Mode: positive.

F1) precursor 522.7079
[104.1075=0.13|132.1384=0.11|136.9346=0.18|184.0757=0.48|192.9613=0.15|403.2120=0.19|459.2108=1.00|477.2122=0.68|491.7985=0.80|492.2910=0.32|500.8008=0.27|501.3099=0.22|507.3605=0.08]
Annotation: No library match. No confident formula. Low-mass fragments fit 132.1384 C7H18NO+, 104.1075 C5H14NO+. Retention time: 2.4 min.

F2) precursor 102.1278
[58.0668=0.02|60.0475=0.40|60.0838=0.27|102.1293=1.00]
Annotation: Tentative composition C6H16N+. Retention time: 2.7 min.

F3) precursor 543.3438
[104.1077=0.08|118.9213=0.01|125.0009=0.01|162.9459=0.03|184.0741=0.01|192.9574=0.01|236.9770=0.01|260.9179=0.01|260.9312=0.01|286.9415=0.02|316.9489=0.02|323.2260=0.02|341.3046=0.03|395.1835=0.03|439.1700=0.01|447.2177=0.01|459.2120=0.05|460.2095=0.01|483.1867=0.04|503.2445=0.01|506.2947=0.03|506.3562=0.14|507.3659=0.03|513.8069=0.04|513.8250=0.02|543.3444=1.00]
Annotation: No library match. No confident formula. Precursor loses HCl to 507.3659. Low-mass fragments fit 104.1077 C5H14NO+. Possible markers: 104.1077 (choline). Retention time: 2.4 min.

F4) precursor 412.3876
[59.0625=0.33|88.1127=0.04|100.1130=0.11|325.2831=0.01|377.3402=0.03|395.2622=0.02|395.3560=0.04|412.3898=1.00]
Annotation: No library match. No confident formula. Low-mass fragments fit 100.1130 C6H14N+, 88.1127 C5H14N+. Retention time: 2.6 min.

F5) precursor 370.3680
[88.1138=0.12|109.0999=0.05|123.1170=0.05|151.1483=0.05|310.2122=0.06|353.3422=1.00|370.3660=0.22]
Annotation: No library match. Formula candidates: C23H48NO2+ (score 0.87, explains 50%). Top candidate: [M+H]+ of C23H47NO2. Assuming C23H48NO2+: main product ions: 353.3422 C23H45O2+, 151.1483 C11H19+, 123.1170 C9H15+. Precursor loses NH3 to 353.3422. Retention time: 2.7 min.

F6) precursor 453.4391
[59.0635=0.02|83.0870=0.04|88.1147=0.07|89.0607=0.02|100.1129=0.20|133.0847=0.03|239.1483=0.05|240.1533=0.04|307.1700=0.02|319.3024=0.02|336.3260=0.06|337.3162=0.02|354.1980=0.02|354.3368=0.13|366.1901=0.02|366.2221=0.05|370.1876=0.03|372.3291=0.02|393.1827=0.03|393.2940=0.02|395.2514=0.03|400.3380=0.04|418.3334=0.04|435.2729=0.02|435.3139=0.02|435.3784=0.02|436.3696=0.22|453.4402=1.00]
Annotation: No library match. No confident formula. Low-mass fragments fit 100.1129 C6H14N+, 89.0607 C4H9O2+. Retention time: 2.6 min.

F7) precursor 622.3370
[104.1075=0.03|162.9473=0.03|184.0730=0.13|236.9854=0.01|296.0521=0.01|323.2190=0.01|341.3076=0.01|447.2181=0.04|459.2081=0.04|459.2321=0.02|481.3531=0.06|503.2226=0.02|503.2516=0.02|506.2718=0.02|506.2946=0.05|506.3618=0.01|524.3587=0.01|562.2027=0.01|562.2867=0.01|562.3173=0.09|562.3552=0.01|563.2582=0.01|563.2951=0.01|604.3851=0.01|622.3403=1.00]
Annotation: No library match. No confident formula. Precursor loses C2H4O2 to 562.3173. Low-mass fragments fit 104.1075 C5H14NO+. Possible markers: 104.1075 (choline). Retention time: 2.4 min.

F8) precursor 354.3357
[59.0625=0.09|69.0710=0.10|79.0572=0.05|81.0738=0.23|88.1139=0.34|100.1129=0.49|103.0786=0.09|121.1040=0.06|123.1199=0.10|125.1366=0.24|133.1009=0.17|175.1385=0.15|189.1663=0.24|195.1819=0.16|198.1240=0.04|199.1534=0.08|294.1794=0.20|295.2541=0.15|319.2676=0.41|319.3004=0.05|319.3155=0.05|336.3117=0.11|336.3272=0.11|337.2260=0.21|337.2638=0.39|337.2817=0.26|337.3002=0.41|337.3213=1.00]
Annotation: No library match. No confident formula. Precursor loses H2O to 336.3272. Low-mass fragments fit 133.1009 C10H13+, 100.1129 C6H14N+, 69.0710 C5H9+. Retention time: 2.4 min.

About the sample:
Sample metadata: run type: pooled QC
Title: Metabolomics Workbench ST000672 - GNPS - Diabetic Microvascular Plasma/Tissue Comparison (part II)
Keywords: Metabolomics Workbench, ST000672, MS analysis
Repository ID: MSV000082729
